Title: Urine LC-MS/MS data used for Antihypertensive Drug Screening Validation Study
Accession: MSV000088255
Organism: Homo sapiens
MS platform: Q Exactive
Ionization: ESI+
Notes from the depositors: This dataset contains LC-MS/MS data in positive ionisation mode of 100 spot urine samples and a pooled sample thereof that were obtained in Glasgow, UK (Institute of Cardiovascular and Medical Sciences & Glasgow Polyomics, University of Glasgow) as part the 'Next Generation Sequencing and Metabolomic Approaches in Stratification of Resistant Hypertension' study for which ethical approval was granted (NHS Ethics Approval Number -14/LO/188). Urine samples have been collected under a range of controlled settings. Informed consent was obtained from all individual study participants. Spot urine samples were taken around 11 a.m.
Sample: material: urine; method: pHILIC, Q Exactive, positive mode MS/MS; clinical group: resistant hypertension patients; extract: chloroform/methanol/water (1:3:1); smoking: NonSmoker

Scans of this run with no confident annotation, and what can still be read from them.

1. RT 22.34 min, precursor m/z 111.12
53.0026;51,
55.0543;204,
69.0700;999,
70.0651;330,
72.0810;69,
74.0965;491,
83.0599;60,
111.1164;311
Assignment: Not annotated.

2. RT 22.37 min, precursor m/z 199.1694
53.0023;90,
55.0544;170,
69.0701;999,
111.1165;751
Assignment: Low-mass fragments fit 111.1165 C8H15+, 69.0701 C5H9+, 55.0544 C4H7+.

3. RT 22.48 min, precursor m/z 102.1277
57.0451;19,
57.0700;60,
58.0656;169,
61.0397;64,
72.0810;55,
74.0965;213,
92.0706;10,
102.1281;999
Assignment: Low-mass fragments fit 74.0965 C4H12N+, 72.0810 C4H10N+, 58.0656 C3H8N+, 57.0700 C4H9+.

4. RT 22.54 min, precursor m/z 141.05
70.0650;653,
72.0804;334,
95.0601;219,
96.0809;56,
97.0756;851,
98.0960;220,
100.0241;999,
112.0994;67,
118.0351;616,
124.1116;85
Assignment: Not annotated.

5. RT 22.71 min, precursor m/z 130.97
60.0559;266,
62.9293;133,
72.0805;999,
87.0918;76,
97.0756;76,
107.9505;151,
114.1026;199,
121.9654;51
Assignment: Likely inorganic or metal-containing ion. This scan alone may not settle the call. (p = 0.78)

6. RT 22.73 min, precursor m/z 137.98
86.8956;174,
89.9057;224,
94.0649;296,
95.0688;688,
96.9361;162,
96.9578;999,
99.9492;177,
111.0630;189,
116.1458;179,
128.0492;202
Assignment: No annotation.

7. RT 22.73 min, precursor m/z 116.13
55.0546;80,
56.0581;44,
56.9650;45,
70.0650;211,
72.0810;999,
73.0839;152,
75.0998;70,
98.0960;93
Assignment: Low-mass fragments fit 72.0810 C4H10N+.

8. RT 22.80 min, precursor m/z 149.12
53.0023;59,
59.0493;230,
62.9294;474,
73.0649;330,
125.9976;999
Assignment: Unassigned.
